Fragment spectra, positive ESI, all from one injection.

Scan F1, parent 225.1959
55.054 170 C4H7+
58.065 348 C3H8N+
70.064 999 C4H8N+
82.067 126
84.080 642 C5H10N+
96.080 395 C6H10N+
103.005 140
110.095 143 C7H12N+
122.095 339
138.091 254 C8H12NO+ (loss of C5H13N)
What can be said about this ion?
Tentative composition C13H25N2O+. This ion alone may not settle the call. Estimated probability 0.54. tR 29 s.

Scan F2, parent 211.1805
55.052 253
58.067 481
69.032 241 C4H5O+
70.065 999 C4H8N+
72.081 433 C4H10N+
80.049 247 C5H6N+
81.032 199 C5H5O+
84.081 344 C5H10N+
96.080 660 C6H10N+
98.095 215 C6H12N+
Best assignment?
Likely formula C12H22N2O ([M+H]+, ion C12H23N2O+). This scan alone may not settle the call. Estimated probability 0.77. tR 29 s.

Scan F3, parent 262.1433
54.033 205 C3H4N+
57.033 184 C3H5O+
82.064 194 C5H8N+
96.048 180
107.050 664 C7H7O+
110.095 999 C7H12N+
112.076 228 C6H10NO+
114.057 379
154.082 190
176.107 170 C11H14NO+ (loss of C4H6O2)
Best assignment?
Tentative composition C15H20NO3+. Estimated probability 0.66. tR 44 s.
Ranked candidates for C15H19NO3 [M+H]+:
- 10% CC#CC(O)(C#CC)C(=O)OC1CN2CCC1CC2
- 8% 1-azabicyclo[2.2.2]octan-3-yl 2-phenoxyacetate, O=C(COc1ccccc1)OC1CN2CCC1CC2
- 82% not listed

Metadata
Study organism: Marine sponges, algae and tunicates
Preparation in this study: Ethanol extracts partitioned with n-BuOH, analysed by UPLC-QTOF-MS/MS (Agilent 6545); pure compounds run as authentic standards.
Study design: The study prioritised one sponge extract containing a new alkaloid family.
Extract: n-BuOH partition of EtOH extract
Material: marine sponge n-BuOH extract
Method: UPLC-QTOF MS/MS, Agilent 6545
Title: Marine Specimens Lab
